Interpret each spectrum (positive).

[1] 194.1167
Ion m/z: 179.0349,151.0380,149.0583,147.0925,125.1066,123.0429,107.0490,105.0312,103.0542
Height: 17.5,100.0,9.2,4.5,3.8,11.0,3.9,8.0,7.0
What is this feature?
Ion formula probably C11H16NO2+. Much of the strong signal is not assigned to this ion. tR 94 s.

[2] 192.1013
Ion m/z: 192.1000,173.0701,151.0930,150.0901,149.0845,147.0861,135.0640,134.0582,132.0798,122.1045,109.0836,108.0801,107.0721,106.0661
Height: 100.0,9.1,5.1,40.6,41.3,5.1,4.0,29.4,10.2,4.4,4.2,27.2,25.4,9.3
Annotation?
Composition C11H14NO2+; not identified further. tR 144 s.
Fragment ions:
  192.1000 = C11H14NO2+ (precursor)
  150.0901 = C9H12NO+ loss of C2H2O
  134.0582 = C8H8NO+ loss of C3H6O
  132.0798 = C9H10N+ loss of C2H4O2
  108.0801 = C7H10N+ loss of C4H4O2
  107.0721 = C7H9N+•

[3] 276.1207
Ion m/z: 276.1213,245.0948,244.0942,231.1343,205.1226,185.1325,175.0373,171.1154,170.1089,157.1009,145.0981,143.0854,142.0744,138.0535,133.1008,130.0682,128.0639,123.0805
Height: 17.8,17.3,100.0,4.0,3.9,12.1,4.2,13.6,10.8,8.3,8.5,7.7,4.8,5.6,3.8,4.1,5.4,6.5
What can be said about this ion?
Ion formula probably C13H19NNaO4+. tR 174 s.
Fragment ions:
  276.1213 = C13H19NNaO4+ (precursor)
  244.0942 = C12H15NNaO3+ loss of CH4O
  175.0373 = C10H7O3+ loss of C3H12NNaO
  157.1009 = C12H13+ loss of CH6NNaO4
  143.0854 = C11H11+ loss of C2H8NNaO4
  138.0535 = C7H8NO2+ loss of C6H11NaO2
  123.0805 = C8H11O+ loss of C5H8NNaO3

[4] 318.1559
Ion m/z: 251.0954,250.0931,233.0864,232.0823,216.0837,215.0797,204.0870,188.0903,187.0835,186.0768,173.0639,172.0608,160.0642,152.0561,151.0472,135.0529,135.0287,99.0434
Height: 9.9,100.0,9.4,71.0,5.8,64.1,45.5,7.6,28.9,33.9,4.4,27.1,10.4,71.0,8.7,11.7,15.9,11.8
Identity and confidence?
Neutral losses: C5H8 to 250.0931. tR 178 s.

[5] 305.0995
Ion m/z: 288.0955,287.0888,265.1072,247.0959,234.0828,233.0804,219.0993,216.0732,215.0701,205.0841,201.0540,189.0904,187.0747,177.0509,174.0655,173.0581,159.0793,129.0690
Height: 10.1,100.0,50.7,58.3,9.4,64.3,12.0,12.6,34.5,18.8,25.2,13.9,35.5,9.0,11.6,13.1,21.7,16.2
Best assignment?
Ion formula probably C14H18NaO6+. tR 184 s.
Fragment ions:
  288.0955 = C14H17NaO5+•
  287.0888 = C14H16NaO5+ loss of H2O
  265.1072 = C14H17O5+ loss of HNaO
  247.0959 = C14H15O4+ loss of H3NaO2
  233.0804 = C13H13O4+ loss of CH5NaO2
  215.0701 = C13H11O3+ loss of CH7NaO3
  205.0841 = C12H13O3+ loss of C2H5NaO3
  201.0540 = C12H9O3+ loss of C2H9NaO3
  189.0904 = C12H13O2+ loss of C2H5NaO4
  187.0747 = C12H11O2+ loss of C2H7NaO4
  177.0509 = C8H10NaO3+ loss of C6H8O3
  174.0655 = C11H10O2+•
  173.0581 = C11H9O2+ loss of C3H9NaO4
  159.0793 = C11H11O+ loss of C3H7NaO5
  129.0690 = C10H9+ loss of C4H9NaO6

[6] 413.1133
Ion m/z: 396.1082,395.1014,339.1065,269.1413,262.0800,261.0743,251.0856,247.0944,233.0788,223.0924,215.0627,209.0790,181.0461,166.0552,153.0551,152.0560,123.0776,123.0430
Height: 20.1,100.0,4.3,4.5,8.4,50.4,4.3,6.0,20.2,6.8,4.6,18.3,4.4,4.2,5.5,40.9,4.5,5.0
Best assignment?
Neutral losses: H2O to 395.1014. Ranked ion formulas (unconfirmed): C16H21N4O7S+ (100% of fragment height). tR 185 s.

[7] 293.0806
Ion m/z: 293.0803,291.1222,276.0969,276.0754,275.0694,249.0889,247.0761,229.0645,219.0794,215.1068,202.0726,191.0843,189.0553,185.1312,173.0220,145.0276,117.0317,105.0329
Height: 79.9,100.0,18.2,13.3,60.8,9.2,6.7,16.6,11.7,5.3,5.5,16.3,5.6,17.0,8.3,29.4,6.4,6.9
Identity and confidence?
Ion C18H13O4+, likely [M+H]+ of C18H12O4; structure open. tR 191 s.

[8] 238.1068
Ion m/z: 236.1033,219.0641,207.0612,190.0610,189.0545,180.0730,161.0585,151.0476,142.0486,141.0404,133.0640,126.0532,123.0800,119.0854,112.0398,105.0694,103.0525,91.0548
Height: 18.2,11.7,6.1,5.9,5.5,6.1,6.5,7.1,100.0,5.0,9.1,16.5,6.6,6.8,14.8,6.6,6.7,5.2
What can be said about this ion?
Ion formula probably C12H16NO4+. tR 191 s.
Fragment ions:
  189.0545 = C11H9O3+ loss of CH7NO
  161.0585 = C10H9O2+ loss of C2H7NO2
  142.0486 = C6H8NO3+ loss of C6H8O
  133.0640 = C9H9O+ loss of C3H7NO3
  126.0532 = C6H8NO2+ loss of C6H8O2
  123.0800 = C8H11O+ loss of C4H5NO3
  119.0854 = C9H11+ loss of C3H5NO4
  112.0398 = C5H6NO2+ loss of C7H10O2
  105.0694 = C8H9+ loss of C4H7NO4
  103.0525 = C8H7+ loss of C4H9NO4
  91.0548 = C7H7+ loss of C5H9NO4

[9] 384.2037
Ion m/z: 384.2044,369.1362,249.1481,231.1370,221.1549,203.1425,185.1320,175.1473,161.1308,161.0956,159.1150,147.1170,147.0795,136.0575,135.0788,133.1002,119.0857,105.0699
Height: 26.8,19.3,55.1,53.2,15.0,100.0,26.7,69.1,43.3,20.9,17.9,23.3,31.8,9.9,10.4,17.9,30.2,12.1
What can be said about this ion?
By mass alone: 147.1170 C11H15+, 133.1002 C10H13+, 119.0857 C9H11+, 105.0699 C8H9+. tR 201 s.

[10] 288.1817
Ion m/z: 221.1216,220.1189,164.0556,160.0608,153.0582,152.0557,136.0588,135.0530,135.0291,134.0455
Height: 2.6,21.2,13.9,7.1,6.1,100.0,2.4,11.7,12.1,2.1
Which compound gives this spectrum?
Neutral losses: C5H8 to 220.1189. tR 204 s.

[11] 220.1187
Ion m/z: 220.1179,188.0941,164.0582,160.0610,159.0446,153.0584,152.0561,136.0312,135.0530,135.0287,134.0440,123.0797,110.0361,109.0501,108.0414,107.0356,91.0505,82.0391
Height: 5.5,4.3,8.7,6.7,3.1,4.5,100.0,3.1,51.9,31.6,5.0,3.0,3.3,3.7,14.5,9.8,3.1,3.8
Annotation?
Ion C10H14N5O+, likely [M+H]+ of C10H13N5O; structure open. Likely class: Imidazopyrimidines. tR 204 s.
Fragment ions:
  220.1179 = C10H14N5O+ (precursor)
  160.0610 = C7H6N5+ loss of C3H8O
  152.0561 = C5H6N5O+ loss of C5H8
  135.0530 = C5H5N5+•
  135.0287 = C5H3N4O+ loss of C5H11N
  134.0440 = C5H4N5+ loss of C5H10O
  108.0414 = C4H4N4+•

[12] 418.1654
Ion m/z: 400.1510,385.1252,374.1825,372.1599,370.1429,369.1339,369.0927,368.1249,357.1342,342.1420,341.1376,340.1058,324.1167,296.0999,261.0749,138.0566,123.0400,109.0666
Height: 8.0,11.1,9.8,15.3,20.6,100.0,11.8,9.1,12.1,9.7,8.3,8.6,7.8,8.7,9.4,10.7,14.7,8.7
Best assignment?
Ion formula probably C25H24NO5+. tR 205 s.
Fragment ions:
  400.1510 = C25H22NO4+ loss of H2O
  372.1599 = C24H22NO3+ loss of CH2O2
  370.1429 = C24H20NO3+ loss of CH4O2
  369.1339 = C24H19NO3+•
  368.1249 = C24H18NO3+ loss of CH6O2
  357.1342 = C23H19NO3+•
  341.1376 = C20H21O5+ loss of C5H3N
  261.0749 = C14H13O5+ loss of C11H11N

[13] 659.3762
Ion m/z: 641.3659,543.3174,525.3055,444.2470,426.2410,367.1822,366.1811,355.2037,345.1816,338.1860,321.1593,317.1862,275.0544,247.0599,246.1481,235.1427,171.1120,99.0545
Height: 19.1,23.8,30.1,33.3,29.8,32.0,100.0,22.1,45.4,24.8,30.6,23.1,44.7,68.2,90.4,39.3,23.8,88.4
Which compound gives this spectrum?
By mass alone: 99.0545 C4H7N2O+. Ranked ion formulas (unconfirmed): C33H51N6O8+ (100% of fragment height). tR 208 s.

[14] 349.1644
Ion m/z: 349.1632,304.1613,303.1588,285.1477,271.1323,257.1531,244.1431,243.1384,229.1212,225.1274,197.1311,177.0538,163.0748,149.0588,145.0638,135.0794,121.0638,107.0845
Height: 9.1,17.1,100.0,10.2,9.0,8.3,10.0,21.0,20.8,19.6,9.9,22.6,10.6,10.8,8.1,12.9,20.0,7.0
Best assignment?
Ion C19H25O6+, likely [M+H]+ of C19H24O6; structure open. tR 210 s.
Fragment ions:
  349.1632 = C19H25O6+ (precursor)
  303.1588 = C18H23O4+ loss of CH2O2
  285.1477 = C18H21O3+ loss of CH2O2 + H2O
  271.1323 = C17H19O3+ loss of C2H6O3
  257.1531 = C17H21O2+ loss of C2H4O4
  229.1212 = C15H17O2+ loss of C4H8O4
  225.1274 = C16H17O+ loss of C3H8O5
  197.1311 = C15H17+ loss of C4H8O6
  177.0538 = C10H9O3+ loss of C9H16O3
  163.0748 = C10H11O2+ loss of C9H14O4
  149.0588 = C9H9O2+
  145.0638 = C10H9O+
  135.0794 = C9H11O+
  121.0638 = C8H9O+
  107.0845 = C8H11+

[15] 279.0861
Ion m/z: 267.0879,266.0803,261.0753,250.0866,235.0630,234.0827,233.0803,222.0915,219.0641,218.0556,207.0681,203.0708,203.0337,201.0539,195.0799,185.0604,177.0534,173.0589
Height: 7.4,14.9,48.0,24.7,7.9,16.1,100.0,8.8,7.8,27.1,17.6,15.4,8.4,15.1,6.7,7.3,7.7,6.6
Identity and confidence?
Ion C14H15O6+, likely [M+H]+ of C14H14O6; structure open. tR 210 s.
Fragment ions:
  261.0753 = C14H13O5+ loss of H2O
  233.0803 = C13H13O4+ loss of CH2O2
  219.0641 = C12H11O4+ loss of C2H4O2
  218.0556 = C12H10O4+•
  203.0337 = C11H7O4+ loss of C3H8O2
  201.0539 = C12H9O3+ loss of C2H6O3
  177.0534 = C10H9O3+ loss of C4H6O3
  173.0589 = C11H9O2+ loss of C3H6O4

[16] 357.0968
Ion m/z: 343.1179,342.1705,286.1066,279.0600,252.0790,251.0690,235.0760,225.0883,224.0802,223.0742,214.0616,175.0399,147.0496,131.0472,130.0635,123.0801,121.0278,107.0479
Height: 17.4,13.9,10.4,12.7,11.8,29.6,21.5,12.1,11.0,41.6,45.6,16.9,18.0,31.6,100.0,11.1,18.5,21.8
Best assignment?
Composition C19H17O7+; not identified further. tR 216 s.

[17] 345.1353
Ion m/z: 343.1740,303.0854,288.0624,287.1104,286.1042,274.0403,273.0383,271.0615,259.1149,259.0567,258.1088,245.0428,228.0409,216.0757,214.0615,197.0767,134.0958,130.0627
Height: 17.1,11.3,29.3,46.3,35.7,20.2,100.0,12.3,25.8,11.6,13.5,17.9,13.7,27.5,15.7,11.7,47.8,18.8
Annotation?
Tentatively Glyantrypine, O=C1NCc2nc3ccccc3c(=O)n2C1Cc1c[nH]c2ccccc12 or a related isomer (C20H16N4O2, [M+H]+). tR 216 s.

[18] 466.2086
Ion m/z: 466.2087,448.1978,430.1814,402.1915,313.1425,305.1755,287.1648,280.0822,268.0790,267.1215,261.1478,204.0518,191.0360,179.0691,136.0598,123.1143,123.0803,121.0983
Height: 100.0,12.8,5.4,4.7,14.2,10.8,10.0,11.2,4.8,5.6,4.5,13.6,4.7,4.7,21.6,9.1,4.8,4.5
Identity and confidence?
Neutral losses: CH2O2 + H2O to 402.1915. By mass alone: 123.0803 C8H11O+. tR 220 s.

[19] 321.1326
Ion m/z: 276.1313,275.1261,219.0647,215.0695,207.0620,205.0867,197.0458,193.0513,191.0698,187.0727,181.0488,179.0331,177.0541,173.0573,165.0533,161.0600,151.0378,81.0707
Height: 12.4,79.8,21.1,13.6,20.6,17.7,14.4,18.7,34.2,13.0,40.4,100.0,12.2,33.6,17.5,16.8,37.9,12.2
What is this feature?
Ion C17H21O6+, likely [M+H]+ of C17H20O6; structure open. tR 226 s.
Fragment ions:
  275.1261 = C16H19O4+ loss of CH2O2
  219.0647 = C12H11O4+ loss of C5H10O2
  215.0695 = C13H11O3+ loss of C4H10O3
  191.0698 = C11H11O3+ loss of C6H10O3
  181.0488 = C9H9O4+ loss of C8H12O2
  179.0331 = C9H7O4+ loss of C8H14O2
  177.0541 = C10H9O3+ loss of C7H12O3
  173.0573 = C11H9O2+ loss of C6H12O4
  165.0533 = C9H9O3+ loss of C8H12O3
  151.0378 = C8H7O3+ loss of C9H14O3

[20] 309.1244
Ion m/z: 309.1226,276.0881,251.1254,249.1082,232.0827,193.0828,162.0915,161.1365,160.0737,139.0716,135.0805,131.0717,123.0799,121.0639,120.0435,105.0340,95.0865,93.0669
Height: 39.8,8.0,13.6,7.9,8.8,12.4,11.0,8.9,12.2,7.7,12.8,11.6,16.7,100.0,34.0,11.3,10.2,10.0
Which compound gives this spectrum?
Tentatively 4'-methoxydehydrocyclopeptine, COc1ccc(C=C2C(=O)Nc3ccccc3C(=O)N2C)cc1 (C18H16N2O3, [M+H]+). Likely class: Benzodiazepines. A better scan would help confirm this. tR 227 s.
Structure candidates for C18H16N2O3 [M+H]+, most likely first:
  4'-methoxydehydrocyclopeptine, COc1ccc(C=C2C(=O)Nc3ccccc3C(=O)N2C)cc1 (0.59)
  other (0.41)
Fragment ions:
  309.1226 = C18H17N2O3+ (precursor)
  162.0915 = C10H12NO+ loss of C8H5NO2
  160.0737 = C10H10NO+ loss of C8H7NO2
  135.0805 = C9H11O+ loss of C9H6N2O2
  131.0717 = C9H9N+•
  123.0799 = C8H11O+ loss of C10H6N2O2
  121.0639 = C8H9O+ loss of C10H8N2O2
  120.0435 = C7H6NO+ loss of C11H11NO2
  105.0340 = C7H5O+

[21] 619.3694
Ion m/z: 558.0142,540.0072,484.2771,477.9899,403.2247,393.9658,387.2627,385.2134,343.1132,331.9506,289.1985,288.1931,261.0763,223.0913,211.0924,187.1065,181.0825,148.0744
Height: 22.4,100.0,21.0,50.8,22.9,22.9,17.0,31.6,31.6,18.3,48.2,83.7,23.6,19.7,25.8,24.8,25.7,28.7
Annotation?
No confident match or formula. tR 228 s.

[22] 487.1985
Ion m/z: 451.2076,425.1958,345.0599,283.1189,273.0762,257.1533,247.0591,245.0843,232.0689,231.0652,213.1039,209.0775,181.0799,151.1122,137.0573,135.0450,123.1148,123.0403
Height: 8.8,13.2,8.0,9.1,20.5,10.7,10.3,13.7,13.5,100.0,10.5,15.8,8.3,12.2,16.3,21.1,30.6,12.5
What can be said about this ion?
Unassigned. tR 233 s.

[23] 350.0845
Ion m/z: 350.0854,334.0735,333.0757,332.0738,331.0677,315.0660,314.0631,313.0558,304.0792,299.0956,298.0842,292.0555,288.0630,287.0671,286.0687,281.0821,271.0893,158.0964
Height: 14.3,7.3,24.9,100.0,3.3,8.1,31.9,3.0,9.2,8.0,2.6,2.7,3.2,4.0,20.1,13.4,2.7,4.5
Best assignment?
Neutral losses: 2 H2O to 314.0631. Ranked ion formulas (unconfirmed): C20H16NO3S+ (69% of fragment height). tR 236 s.

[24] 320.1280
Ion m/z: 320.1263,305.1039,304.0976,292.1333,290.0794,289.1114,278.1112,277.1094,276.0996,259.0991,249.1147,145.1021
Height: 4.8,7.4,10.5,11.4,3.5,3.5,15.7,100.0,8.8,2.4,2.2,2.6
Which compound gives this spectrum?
Ion formula probably C20H18NO3+. tR 236 s.
Fragment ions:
  320.1263 = C20H18NO3+ (precursor)
  292.1333 = C19H18NO2+ loss of CO
  277.1094 = C18H15NO2+•
  276.0996 = C18H14NO2+ loss of C2H4O

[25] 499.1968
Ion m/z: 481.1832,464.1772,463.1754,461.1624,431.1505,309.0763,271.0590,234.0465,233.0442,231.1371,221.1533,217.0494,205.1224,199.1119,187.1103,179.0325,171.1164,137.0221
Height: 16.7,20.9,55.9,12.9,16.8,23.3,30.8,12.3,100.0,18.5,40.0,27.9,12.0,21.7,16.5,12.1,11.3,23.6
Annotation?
Neutral losses: H2O to 481.1832. By mass alone: 171.1164 C13H15+. Ranked ion formulas (unconfirmed): C24H35O9S+ (95% of fragment height); C28H27N4O5+ (91% of fragment height). tR 238 s.

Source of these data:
Source: Atrocalyx asturiensis
Instrument: impact HD
Preparation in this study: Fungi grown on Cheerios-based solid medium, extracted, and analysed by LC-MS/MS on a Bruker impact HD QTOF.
Material: fungal culture extract
Medium: Cheerios-based medium
Title: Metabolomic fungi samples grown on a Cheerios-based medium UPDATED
Tags: Metabolomic, fungi, Microbes, Cheerios
